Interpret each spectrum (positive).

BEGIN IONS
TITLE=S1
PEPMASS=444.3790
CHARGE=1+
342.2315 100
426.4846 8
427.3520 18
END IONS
Best ion formula, uncertain: C24H50N3O4+. A better scan would help confirm this. Some main peaks are unassigned, so the spectrum may be mixed. Eluted at 9.7 min.

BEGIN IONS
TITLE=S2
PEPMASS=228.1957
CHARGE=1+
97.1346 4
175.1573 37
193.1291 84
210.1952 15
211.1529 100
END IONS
Best ion formula, uncertain: C13H26NO2+. A better scan would help confirm this. Some main peaks are unassigned, so the spectrum may be mixed. Eluted at 9.7 min.

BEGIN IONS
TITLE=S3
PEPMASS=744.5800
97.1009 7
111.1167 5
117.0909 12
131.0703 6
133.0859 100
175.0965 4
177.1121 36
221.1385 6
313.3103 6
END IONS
Tentatively CCCCCCCCCCCCCCCCOCCOCCOCCOCCOCCOCCOCCOCCOCCOCCOCCO or a related isomer (C38H78O12, [M+NH4]+). (p = 0.62). Eluted at 9.7 min.
Peaks:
  313.3103: C20H41O2+
  221.1385: C10H21O5+
  177.1121: C8H17O4+
  175.0965: C8H15O4+
  133.0859: C6H13O3+
  131.0703: C6H11O3+
  117.0909: C6H13O2+
  111.1167: C8H15+
  97.1009: C7H13+
Possible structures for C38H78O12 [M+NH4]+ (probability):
  0.62 CCCCCCCCCCCCCCCCOCCOCCOCCOCCOCCOCCOCCOCCOCCOCCOCCO
  0.38 not listed

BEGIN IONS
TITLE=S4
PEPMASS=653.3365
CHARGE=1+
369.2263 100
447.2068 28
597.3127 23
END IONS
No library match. Candidate ion formulas, none certain: C30H53O15+ (score 0.82, explains 80%). The first would be C30H52O15 as [M+H]+. If C30H53O15+: fragments: 597.3127 C27H49O14+, 447.2068 C17H35O13+, 369.2263 C20H33O6+. Eluted at 9.8 min.

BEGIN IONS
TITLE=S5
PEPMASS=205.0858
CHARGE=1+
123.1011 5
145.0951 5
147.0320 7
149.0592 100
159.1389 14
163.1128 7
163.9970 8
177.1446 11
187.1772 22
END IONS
Best ion formula, uncertain: C12H13O3+. (p = 0.79). Eluted at 9.8 min.
Peaks:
  149.0592: C9H9O2+ loss of C3H4O

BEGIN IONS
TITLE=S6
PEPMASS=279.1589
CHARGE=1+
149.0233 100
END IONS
Tentatively Dibutyl phthalate, CCCCOC(=O)c1ccccc1C(=O)OCCCC or a related isomer (C16H22O4, [M+H]+). Class: Benzene and substituted derivatives. (p = 0.52). Eluted at 9.9 min.
Peaks:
  149.0233: C8H5O3+
Possible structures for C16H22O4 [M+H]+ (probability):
  0.52 Dibutyl phthalate, CCCCOC(=O)c1ccccc1C(=O)OCCCC
  0.07 Diisobutyl phthalate, CC(C)COC(=O)c1ccccc1C(=O)OCC(C)C
  0.05 Octyl hydrogen phthalate, CCCCCCCCOC(=O)c1ccccc1C(=O)O
  0.36 not listed

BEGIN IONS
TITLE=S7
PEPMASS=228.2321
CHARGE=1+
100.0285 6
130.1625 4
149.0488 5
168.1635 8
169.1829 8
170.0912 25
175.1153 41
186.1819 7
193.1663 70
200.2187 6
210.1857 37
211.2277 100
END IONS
Best ion formula, uncertain: C14H30NO+. A better scan would help confirm this. Some main peaks are unassigned, so the spectrum may be mixed. Eluted at 10.0 min.

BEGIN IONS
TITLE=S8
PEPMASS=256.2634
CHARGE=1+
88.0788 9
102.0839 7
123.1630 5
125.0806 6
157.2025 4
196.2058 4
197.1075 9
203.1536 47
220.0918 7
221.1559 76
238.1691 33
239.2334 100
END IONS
Best ion formula, uncertain: C16H34NO+. A better scan would help confirm this. Eluted at 10.1 min.

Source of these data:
MS platform: LTQ Velos ETD
Method: LC-MS/MS lipidomics, positive mode
Run type: pooled QC
Data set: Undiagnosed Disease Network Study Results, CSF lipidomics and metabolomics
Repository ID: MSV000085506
